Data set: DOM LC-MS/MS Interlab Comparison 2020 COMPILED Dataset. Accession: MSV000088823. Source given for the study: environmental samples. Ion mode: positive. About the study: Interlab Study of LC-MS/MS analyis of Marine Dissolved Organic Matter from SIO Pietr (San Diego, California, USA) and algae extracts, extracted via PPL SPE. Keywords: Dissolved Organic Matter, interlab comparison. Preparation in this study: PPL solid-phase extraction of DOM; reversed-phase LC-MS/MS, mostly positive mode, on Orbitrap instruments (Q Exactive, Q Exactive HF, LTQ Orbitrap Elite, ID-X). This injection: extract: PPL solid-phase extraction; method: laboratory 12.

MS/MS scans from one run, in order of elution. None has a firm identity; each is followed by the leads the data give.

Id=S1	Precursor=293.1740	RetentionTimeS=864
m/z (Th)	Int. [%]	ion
57.0707	14.4	C4H9+
69.0705	26.5	C5H9+
74.0607	78.0
81.0704	15.6	C6H9+
83.0860	18.0	C6H11+
93.0702	14.9	C7H9+
95.0859	33.0	C7H11+ (C10H14O4 lost)
97.0651	18.9	C6H9O+ (C11H16O3 lost)
107.0857	28.3	C8H11+ (C9H14O4 lost)
109.0650	20.6	C7H9O+ (C10H16O3 lost)
109.1013	46.0	C8H13+ (C9H12O4 lost)
111.0442	15.0	C6H7O2+ (C11H18O2 lost)
111.0805	17.5	C7H11O+ (C10H14O3 lost)
113.0598	18.1	C6H9O2+ (C11H16O2 lost)
119.0856	18.6	C9H11+ (C8H14O4 lost)
121.1010	31.9
123.0804	100.0
123.1167	28.8
135.0804	13.6	C9H11O+ (C8H14O3 lost)
137.0957	28.1
149.0957	15.3	C10H13O+ (C7H12O3 lost)
175.1111	17.5	C12H15O+ (C5H10O3 lost)
179.1062	15.9	C11H15O2+ (C6H10O2 lost)
219.1373	67.9	C14H19O2+ (C3H6O2 lost)
220.1417	24.5
235.1321	17.7	C14H19O3+ (C3H6O lost)
275.2003	14.9
293.1725	35.6	C17H25O4+ precursor
END
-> Ion C17H25O4+, likely [M+H]+ of C17H24O4; structure open. Estimated probability 0.87.

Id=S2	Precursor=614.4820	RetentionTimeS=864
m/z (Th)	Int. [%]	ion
55.0549	4.7	C4H7+
57.0707	10.9	C4H9+
69.0705	15.5	C5H9+
71.0861	7.3	C5H11+
81.0704	7.8	C6H9+
83.0859	12.4	C6H11+
85.1014	5.5	C6H13+
87.0444	7.3	C4H7O2+
89.0601	100.0	C4H9O2+
95.0857	17.6	C7H11+
97.0651	10.6	C6H9O+
97.1016	6.8	C7H13+
99.0442	4.9	C5H7O2+
101.0599	4.6	C5H9O2+
107.0857	7.2	C8H11+
109.1013	19.6	C8H13+
111.0801	5.4	C7H11O+
111.1171	6.6	C8H15+
113.0598	5.8	C6H9O2+
121.1011	9.4
123.0804	13.8
123.1168	12.3
133.0856	66.9	C6H13O3+
135.1164	5.7
137.0957	4.9
177.1117	20.5	C8H17O4+
415.2526	21.7	C18H39O10+ (C13H29N lost)
597.5005	6.2
END
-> Ion formula probably C31H68NO10+. A better scan would help confirm this. Estimated probability 0.71.
Ranked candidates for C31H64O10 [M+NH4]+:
- CCCCCCCCCCCCCOCCOCCOCCOCCOCCOCCOCCOCCOCCO, p=19%
- none of these, p=81%

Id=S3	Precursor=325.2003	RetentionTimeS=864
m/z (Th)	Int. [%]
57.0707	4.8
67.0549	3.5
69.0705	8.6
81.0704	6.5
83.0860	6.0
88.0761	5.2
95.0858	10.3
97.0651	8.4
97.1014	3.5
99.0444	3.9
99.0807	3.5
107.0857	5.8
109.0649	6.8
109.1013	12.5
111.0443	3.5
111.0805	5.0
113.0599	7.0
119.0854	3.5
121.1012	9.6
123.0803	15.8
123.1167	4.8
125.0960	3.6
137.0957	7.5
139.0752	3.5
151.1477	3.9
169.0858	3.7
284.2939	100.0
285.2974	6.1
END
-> Small ions: 88.0761 C4H10NO+, 83.0860 C6H11+, 69.0705 C5H9+. Formula: undetermined. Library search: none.

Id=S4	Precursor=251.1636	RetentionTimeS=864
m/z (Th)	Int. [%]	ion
59.0499	22.5	C3H7O+ (C12H16O2 lost)
69.0705	27.0	C5H9+ (C10H14O3 lost)
81.0704	22.7	C6H9+ (C9H14O3 lost)
83.0860	24.3	C6H11+ (C9H12O3 lost)
95.0858	31.8	C7H11+ (C8H12O3 lost)
97.0650	29.2	C6H9O+ (C9H14O2 lost)
107.0856	31.4	C8H11+ (C7H12O3 lost)
109.0649	27.5	C7H9O+ (C8H14O2 lost)
109.1013	40.1	C8H13+ (C7H10O3 lost)
111.0442	26.8	C6H7O2+ (C9H16O lost)
113.0598	28.8	C6H9O2+ (C9H14O lost)
119.0855	23.7	C9H11+ (C6H12O3 lost)
121.1011	44.4
123.0803	100.0
123.1167	28.5
125.0595	25.8	C7H9O2+ (C8H14O lost)
137.0957	28.7
147.1167	22.4	C11H15+ (C4H8O3 lost)
149.0957	21.4	C10H13O+ (C5H10O2 lost)
159.1164	19.8	C12H15+ (C3H8O3 lost)
167.1061	30.9	C10H15O2+ (C5H8O lost)
175.1111	22.6	C12H15O+ (C3H8O2 lost)
187.1475	20.2	C14H19+ (CH2O2 + H2O lost)
191.1425	29.4	C13H19O+ (C2H4O2 lost)
193.0834	42.8
193.1216	32.2	C12H17O2+ (C3H6O lost)
233.1527	22.8	C15H21O2+ (H2O lost)
251.1637	43.9	C15H23O3+ precursor
END
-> Ion C15H23O3+, likely [M+H]+ of C15H22O3; structure open. Estimated probability 0.72.

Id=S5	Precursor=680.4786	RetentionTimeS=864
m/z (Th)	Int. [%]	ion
57.0710	13.4	C4H9+
69.0709	6.0	C5H9+
81.0708	3.9
83.0865	6.2	C6H11+
95.0864	5.6	C7H11+
97.0657	5.9	C6H9O+
97.1018	4.0
99.0448	4.5
107.0865	3.0
109.1017	7.5	C8H13+
111.0814	3.2
113.0605	3.0
121.1016	3.9
123.0810	6.9
123.1174	5.8
137.1331	3.2
327.0787	7.6
383.1418	26.7	C22H24O4P+
439.2045	48.9	C26H32O4P+
440.2080	7.2
495.2673	100.0	C30H40O4P+ (C12H27N lost)
496.2696	16.9
551.3306	51.2	C34H48O4P+ (C8H19N lost)
552.3334	10.0
607.3923	47.8	C38H56O4P+ (C4H11N lost)
608.3965	10.3
663.4552	39.4	C42H64O4P+ (NH3 lost)
664.4594	8.8
END
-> Likely Tris(2,4-di-tert-butylphenyl)phosphate, CC(C)(C)c1ccc(OP(=O)(Oc2ccc(C(C)(C)C)cc2C(C)(C)C)Oc2ccc(C(C)(C)C)cc2C(C)(C)C)c(C(C)(C)C)c1 (C42H63O4P, [M+NH4]+). Likely class: Organic phosphoric acids and derivatives. Estimated probability 0.84.
Ranked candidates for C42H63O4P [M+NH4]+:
- Tris(2,4-di-tert-butylphenyl)phosphate, CC(C)(C)c1ccc(OP(=O)(Oc2ccc(C(C)(C)C)cc2C(C)(C)C)Oc2ccc(C(C)(C)C)cc2C(C)(C)C)c(C(C)(C)C)c1, p=84%
- none of these, p=16%

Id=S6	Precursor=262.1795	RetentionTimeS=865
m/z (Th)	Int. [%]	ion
57.0709	7.4	C4H9+
58.0662	30.3	C3H8N+
69.0709	1.6	C5H9+ (C11H15NO2 lost)
81.0708	1.6	C6H9+ (C10H15NO2 lost)
95.0864	2.1	C7H11+ (C9H13NO2 lost)
107.0861	2.5	C8H11+ (C8H13NO2 lost)
109.0655	1.6	C7H9O+ (C9H15NO lost)
109.1018	3.2	C8H13+ (C8H11NO2 lost)
119.0859	2.1	C9H11+ (C7H13NO2 lost)
121.1016	2.4
123.0809	5.0
123.1174	2.1
133.1016	1.5	C10H13+ (C6H11NO2 lost)
137.0965	2.3
147.1171	1.4	C11H15+ (C5H9NO2 lost)
149.0604	1.5	C9H9O2+ (C7H15N lost)
159.1170	1.4	C12H15+ (C4H9NO2 lost)
161.0962	2.9	C11H13O+ (C5H11NO lost)
164.1075	1.6	C10H14NO+ (C6H10O lost)
175.1115	1.4	C12H15O+ (C4H9NO lost)
189.0913	6.5	C12H13O2+ (C4H11N lost)
203.1438	1.4	C14H19O+ (C2H5NO lost)
205.1225	2.6	C13H17O2+ (C3H7N lost)
206.1176	1.7	C12H16NO2+ (C4H8 lost)
217.1584	1.6	C15H21O+ (CH3NO lost)
220.1700	1.3	C14H22NO+ (C2H2O lost)
245.1540	4.2	C16H21O2+ (NH3 lost)
262.1806	100.0	C16H24NO2+ precursor
END
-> Ion formula probably C16H24NO2+. Estimated probability 0.58.

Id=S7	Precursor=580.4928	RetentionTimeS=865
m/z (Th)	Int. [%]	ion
57.0709	62.1	C4H9+
69.0709	27.4	C5H9+
81.0708	14.6	C6H9+
83.0864	19.2	C6H11+
95.0863	34.2	C7H11+
97.0656	24.0	C6H9O+
99.0448	15.7	C5H7O2+
107.0862	24.3	C8H11+
109.1018	30.4	C8H13+
113.0602	12.9	C6H9O2+
121.1018	18.5
123.0809	33.7
123.1174	23.4
137.0965	12.8
149.0964	58.1	C10H13O+
163.1122	15.2	C11H15O+
165.0912	15.9	C10H13O2+
191.1070	29.2	C12H15O2+
201.1639	30.5	C15H21+
219.1018	12.8	C13H15O3+
229.1591	61.1	C16H21O+
247.1698	57.8	C16H23O2+
257.1538	23.8	C17H21O2+
275.1646	100.0	C17H23O3+
293.1750	46.0	C17H25O4+
311.1859	21.3	C17H27O5+
517.4620	77.4	C34H61O3+ (CH5NO2 lost)
518.4652	14.2
END
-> Ion C35H66NO5+, likely [M+NH4]+ of C35H62O5; structure open. Estimated probability 0.88.

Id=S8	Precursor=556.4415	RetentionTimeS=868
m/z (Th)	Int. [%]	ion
55.0552	5.7	C4H7+
57.0709	11.4	C4H9+
69.0708	15.1	C5H9+
71.0864	9.5	C5H11+
81.0707	6.7	C6H9+
83.0863	10.2	C6H11+
85.1019	5.9	C6H13+
89.0604	100.0	C4H9O2+
95.0862	17.2	C7H11+
97.0655	10.6	C6H9O+
97.1018	7.7	C7H13+
99.0811	5.2	C6H11O+
107.0860	7.7	C8H11+
109.0654	6.9	C7H9O+
109.1017	18.3	C8H13+
111.0809	6.0	C7H11O+
111.1173	5.7	C8H15+
113.0603	7.6	C6H9O2+
121.1014	8.3
123.0421	7.0
123.0807	14.0
123.1171	12.6
133.0861	62.1	C6H13O3+
137.0964	7.5
137.1327	5.4	C10H17+
177.1124	19.7	C8H17O4+
181.0839	5.3
371.2275	26.9	C16H35O9+ (C12H27N lost)
END
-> Ion C28H62NO9+, likely [M+NH4]+ of C28H58O9; structure open. Estimated probability 0.89.
Ranked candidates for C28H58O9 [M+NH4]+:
- Octaethylene glycol monododecyl ether, CCCCCCCCCCCCOCCOCCOCCOCCOCCOCCOCCOCCO, p=49%
- CCCCCCOCCOCCOCCOCCOCCOCCOCCOCCOCCCCCC, p=4%
- CCCCCCCCCCCCC(O)COCCOCCOCCOCCOCCOCCOCCO, p=4%
- none of these, p=43%

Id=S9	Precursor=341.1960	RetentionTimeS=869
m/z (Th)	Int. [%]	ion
69.0707	51.0	C5H9+
81.0706	34.3	C6H9+
83.0863	41.8	C6H11+
87.0446	26.9	C4H7O2+
93.0704	24.6	C7H9+
95.0861	74.7	C7H11+
97.0654	94.9	C6H9O+
99.0447	38.7	C5H7O2+
101.0602	34.9	C5H9O2+
107.0860	44.4	C8H11+
109.0652	55.0	C7H9O+
109.1016	74.2	C8H13+
111.0446	30.8	C6H7O2+
111.0807	40.4	C7H11O+
113.0601	75.4	C6H9O2+
115.0757	26.8	C6H11O2+
119.0857	28.2	C9H11+
121.1016	47.3
123.0808	100.0
123.1171	45.8
125.0599	22.4	C7H9O2+
125.0964	32.5
135.1168	25.1
137.0962	52.9
139.0757	26.5	C8H11O2+
153.0906	24.2	C9H13O2+ (C9H16O4 lost)
169.0865	23.5	C9H13O3+ (C9H16O3 lost)
179.1071	27.7	C11H15O2+ (C7H14O4 lost)
END
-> Ion formula probably C18H29O6+. Estimated probability 0.80.

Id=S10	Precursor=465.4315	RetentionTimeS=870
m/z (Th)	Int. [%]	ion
55.0552	23.2	C4H7+
57.0709	25.0	C4H9+
67.0551	19.3	C5H7+
69.0708	79.1	C5H9+
71.0864	19.8	C5H11+
81.0707	36.2	C6H9+
83.0863	52.0	C6H11+
89.0604	23.2
95.0862	80.1	C7H11+
97.0654	34.0	C6H9O+
97.1018	47.9	C7H13+
99.0446	23.1	C5H7O2+
107.0861	26.1	C8H11+
109.0653	16.1	C7H9O+
109.1016	100.0	C8H13+
111.0808	29.1	C7H11O+
111.1173	35.7	C8H15+
113.0601	19.8	C6H9O2+
121.1015	38.4
123.0808	46.8
123.1171	64.0
133.0861	18.8
135.1171	19.5
137.0961	32.6
137.1325	33.3	C10H17+
149.1325	16.6	C11H17+
151.1484	36.6	C11H19+
447.4224	47.6	C30H55O2+ (H2O lost)
END
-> Ion formula probably C30H57O3+. Estimated probability 0.88.

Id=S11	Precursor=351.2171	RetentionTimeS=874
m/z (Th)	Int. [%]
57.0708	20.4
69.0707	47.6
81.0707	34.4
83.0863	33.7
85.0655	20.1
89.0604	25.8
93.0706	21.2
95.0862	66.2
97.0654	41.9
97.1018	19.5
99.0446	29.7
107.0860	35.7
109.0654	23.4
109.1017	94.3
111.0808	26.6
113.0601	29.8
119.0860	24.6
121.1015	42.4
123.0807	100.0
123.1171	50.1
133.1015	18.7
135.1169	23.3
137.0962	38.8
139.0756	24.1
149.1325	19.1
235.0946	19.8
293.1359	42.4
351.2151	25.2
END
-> Small ions: 97.1018 C7H13+, 89.0604 C4H9O2+, 83.0863 C6H11+, 81.0707 C6H9+, 69.0707 C5H9+, 57.0708 C4H9+. Often a marker: 89.0604 (polyethylene glycol unit); isomers are possible. Candidate ion formulas, none certain: C20H31O5+ 0.47. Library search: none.

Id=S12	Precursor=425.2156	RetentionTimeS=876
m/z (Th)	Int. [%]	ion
69.0708	15.9	C5H9+
81.0706	13.3	C6H9+
89.0604	100.0	C4H9O2+
95.0861	21.3	C7H11+
97.0653	18.4	C6H9O+
109.1016	22.0	C8H13+
123.0419	62.2	C5H8NaO2+
123.0808	25.6
123.1173	13.2
133.0860	60.8	C6H13O3+
137.0576	21.2	C6H10NaO2+
137.0961	14.2
177.0887	18.7	C9H14NaO2+
179.0678	18.7	C8H12NaO3+
181.0837	23.4	C8H14NaO3+
193.0837	19.2	C9H14NaO3+
195.0995	20.8	C9H16NaO3+
197.0786	13.6	C8H14NaO4+
223.0940	14.3	C10H16NaO4+
237.1099	37.0	C11H18NaO4+ (C9H16O4 lost)
239.1488	55.5	C10H23O6+ (C10H11NaO2 lost)
251.1254	15.7	C12H20NaO4+ (C8H14O4 lost)
253.1408	16.6	C12H22NaO4+ (C8H12O4 lost)
293.1357	13.6	C14H22NaO5+ (C6H12O3 lost)
295.1518	15.7
351.1778	15.9
365.2316	14.1
425.2135	96.3	C20H34NaO8+ precursor
END
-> Ion formula probably C20H34NaO8+. This spectrum alone may not be enough to confirm it. Estimated probability 0.59.

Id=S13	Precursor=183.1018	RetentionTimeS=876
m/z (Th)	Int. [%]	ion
67.0551	6.9	C5H7+ (C5H8O3 lost)
72.9379	5.4
81.0706	8.3	C6H9+ (C4H6O3 lost)
83.0863	5.4	C6H11+ (C4H4O3 lost)
90.9483	6.9
95.0861	38.3	C7H11+ (C3H4O3 lost)
97.0653	6.4	C6H9O+ (C4H6O2 lost)
107.0859	7.4	C8H11+ (C2H4O3 lost)
109.0652	6.1	C7H9O+ (C3H6O2 lost)
109.1016	11.4	C8H13+ (C2H2O3 lost)
113.0601	14.3	C6H9O2+ (C4H6O lost)
113.9640	30.0
118.9677	11.8
119.0858	8.9	C9H11+ (CH2O2 + H2O lost)
121.1014	7.3
123.0807	100.0
123.1170	10.1
124.0840	11.4
125.0601	6.4	C7H9O2+ (C3H6O lost)
125.0962	9.2
131.9744	26.4
137.0962	22.5
141.9589	6.0
141.9833	6.2
154.9905	5.5
159.9693	11.4
165.0912	8.5	C10H13O2+ (H2O lost)
183.1022	10.4	C10H15O3+ precursor
END
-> Ion C10H15O3+, likely [M+H]+ of C10H14O3; structure open. Estimated probability 0.84.

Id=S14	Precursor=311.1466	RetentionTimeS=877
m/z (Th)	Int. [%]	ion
69.0708	7.0	C5H9+
81.0705	5.0	C6H9+
83.0864	6.4	C6H11+
95.0862	10.7	C7H11+
97.0654	7.8	C6H9O+
99.0447	4.5	C5H7O2+
107.0862	4.7	C8H11+
109.1015	10.0	C8H13+
111.0809	5.1	C7H11O+
113.0605	5.1	C6H9O2+ (C8H15NaO4 lost)
121.1013	5.9
123.0419	28.0	C5H8NaO2+ (C9H16O4 lost)
123.0809	13.1
123.1172	6.5
125.0212	7.9	C4H6NaO3+ (C10H18O3 lost)
137.0577	5.4	C6H10NaO2+ (C8H14O4 lost)
137.0963	4.1
139.0746	4.6
179.0681	12.7	C8H12NaO3+ (C6H12O3 lost)
181.0840	9.9	C8H14NaO3+ (C6H10O3 lost)
193.0837	15.7	C9H14NaO3+ (C5H10O3 lost)
195.0999	3.8	C9H16NaO3+ (C5H8O3 lost)
223.0946	7.3	C10H16NaO4+ (C4H8O2 lost)
237.1097	41.5	C11H18NaO4+ (C3H6O2 lost)
251.1261	4.7	C12H20NaO4+ (C2H4O2 lost)
253.1057	6.9
253.1410	13.0	C12H22NaO4+ (C2H2O2 lost)
311.1465	100.0	C14H24NaO6+ precursor
END
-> Ion formula probably C14H24NaO6+. Estimated probability 0.77.

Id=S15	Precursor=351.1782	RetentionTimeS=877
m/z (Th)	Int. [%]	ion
69.0707	5.5	C5H9+
74.0608	3.7
81.0704	4.7	C6H9+
95.0861	6.6	C7H11+
97.0653	5.5	C6H9O+
109.1017	9.9	C8H13+
111.0809	3.7	C7H11O+
121.1017	5.0
123.0419	17.0	C5H8NaO2+
123.0807	10.7
123.1171	5.2
137.0963	4.7
177.0899	3.9
179.0680	5.2	C8H12NaO3+ (C9H16O3 lost)
181.0837	4.3	C8H14NaO3+ (C9H14O3 lost)
193.0834	7.2	C9H14NaO3+ (C8H14O3 lost)
219.1385	4.2
233.1146	10.7	C12H18NaO3+ (C5H10O3 lost)
235.0940	12.6	C11H16NaO4+ (C6H12O2 lost)
237.1096	8.2	C11H18NaO4+ (C6H10O2 lost)
251.1260	4.6
277.1408	5.5	C14H22NaO4+ (C3H6O2 lost)
291.1566	9.6	C15H24NaO4+ (C2H4O2 lost)
293.1362	44.2
293.1712	4.6	C15H26NaO4+ (C2H2O2 lost)
294.1402	5.5
333.1678	4.6	C17H26NaO5+ (H2O lost)
351.1779	100.0	C17H28NaO6+ precursor
END
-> Ion formula probably C17H28NaO6+. This ion alone may not settle the call. Estimated probability 0.78.

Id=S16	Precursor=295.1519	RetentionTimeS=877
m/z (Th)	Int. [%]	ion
69.0707	6.7	C5H9+
74.0609	10.4
90.9774	6.5
95.0861	7.8	C7H11+
97.0654	6.6	C6H9O+ (C8H15NaO4 lost)
99.0448	6.0	C5H7O2+ (C9H17NaO3 lost)
109.1016	11.7	C8H13+ (C6H11NaO5 lost)
121.1015	5.4
123.0419	40.2	C5H8NaO2+ (C9H16O3 lost)
123.0807	13.7
137.0580	7.7	C6H10NaO2+ (C8H14O3 lost)
137.0960	8.0
149.1325	5.9
162.1276	7.5
164.1069	5.4
177.0894	6.9	C9H14NaO2+ (C5H10O3 lost)
179.0679	21.9	C8H12NaO3+ (C6H12O2 lost)
179.1054	8.0
181.0836	12.8	C8H14NaO3+ (C6H10O2 lost)
195.0994	25.4	C9H16NaO3+ (C5H8O2 lost)
200.1430	10.8
218.1546	5.6
221.1148	10.0	C11H18NaO3+ (C3H6O2 lost)
235.1311	7.2	C12H20NaO3+ (C2H4O2 lost)
237.1099	62.3	C11H18NaO4+ (C3H6O lost)
260.1646	11.3
278.1747	12.0
295.1521	100.0	C14H24NaO5+ precursor
END
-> Ion formula probably C14H24NaO5+. Estimated probability 0.54.

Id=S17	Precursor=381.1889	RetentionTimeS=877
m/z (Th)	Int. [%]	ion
69.0708	7.3	C5H9+
83.0861	5.6	C6H11+
89.0604	7.7	C4H9O2+
95.0863	8.7	C7H11+
97.0653	5.8	C6H9O+
109.1015	11.5	C8H13+
121.1015	5.2
123.0419	14.7	C5H8NaO2+
123.0807	8.6
123.1173	6.7
137.0578	4.5	C6H10NaO2+
137.0964	4.8
177.0894	5.6	C9H14NaO2+
179.1055	4.8
181.0832	4.5	C8H14NaO3+
193.0839	12.0	C9H14NaO3+ (C9H16O4 lost)
195.0996	12.6	C9H16NaO3+ (C9H14O4 lost)
195.1225	6.7	C8H19O5+ (C10H11NaO2 lost)
209.0786	26.6	C9H14NaO4+ (C9H16O3 lost)
223.0944	8.5	C10H16NaO4+ (C8H14O3 lost)
237.1104	5.6
267.1208	5.8
293.1367	5.7
293.1731	5.8
307.1510	8.6	C15H24NaO5+ (C3H6O2 lost)
321.1675	10.7	C16H26NaO5+ (C2H4O2 lost)
323.1478	10.9
381.1885	100.0	C18H30NaO7+ precursor
END
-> Ion C18H30NaO7+, likely [M+Na]+ of C18H30O7; structure open. Estimated probability 0.88.

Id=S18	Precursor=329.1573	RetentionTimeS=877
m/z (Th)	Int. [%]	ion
73.0293	3.3	C3H5O2+
74.0973	2.9
80.0241	10.0
83.0112	3.8
89.0605	3.5	C4H9O2+
95.0474	9.2	C4H8NaO+
95.0862	2.8	C7H11+
97.0656	3.3	C6H9O+
101.0604	2.9	C5H9O2+
111.0807	2.8	C7H11O+
113.0603	4.0	C6H9O2+
121.0630	2.9	C6H10NaO+
123.0420	30.8	C5H8NaO2+
123.0808	3.9
125.0212	7.0	C4H6NaO3+
136.0493	2.9
137.0574	27.8	C6H10NaO2+ (C8H16O5 lost)
138.0661	7.0
165.0523	4.4	C7H10NaO3+ (C7H16O4 lost)
181.0838	16.9	C8H14NaO3+ (C6H12O4 lost)
183.0629	30.1	C7H12NaO4+ (C7H14O3 lost)
197.0784	19.8	C8H14NaO4+ (C6H12O3 lost)
197.1156	2.8	C9H18NaO3+ (C5H8O4 lost)
237.1101	2.9	C11H18NaO4+ (C3H8O3 lost)
239.0898	3.5
255.1205	45.8	C11H20NaO5+ (C3H6O2 lost)
261.0717	3.4
329.1581	100.0	C14H26NaO7+ precursor
END
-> Ion C14H26NaO7+, likely [M+Na]+ of C14H26O7; structure open. Estimated probability 0.81.

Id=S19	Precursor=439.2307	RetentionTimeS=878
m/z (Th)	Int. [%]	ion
59.0614	10.8
74.0975	7.8
89.0604	70.9	C4H9O2+
90.9771	12.9
98.9196	26.6
123.0420	30.0	C5H8NaO2+
123.0811	8.0
133.0860	35.3	C6H13O3+
137.0581	9.7	C6H10NaO2+
177.0894	8.2	C9H14NaO2+
181.0834	12.8	C8H14NaO3+
193.0840	17.7	C9H14NaO3+
195.1008	9.9
209.0783	12.8	C9H14NaO4+
235.1318	7.8
237.1093	12.2	C11H18NaO4+
239.1493	42.2	C10H23O6+
251.1255	11.6	C12H20NaO4+ (C9H16O4 lost)
267.1206	18.9
293.1378	8.3	C14H22NaO5+ (C7H14O3 lost)
295.1537	9.4
327.0806	7.9
351.1797	16.0
357.1500	9.8	C15H26NaO8+ (C6H10 lost)
371.1614	16.3
379.2107	15.2	C19H32NaO6+ (C2H4O2 lost)
381.1907	10.1
439.2321	100.0	C21H36NaO8+ precursor
END
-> Ion C21H36NaO8+, likely [M+Na]+ of C21H36O8; structure open. A better scan would help confirm this. Estimated probability 0.72.
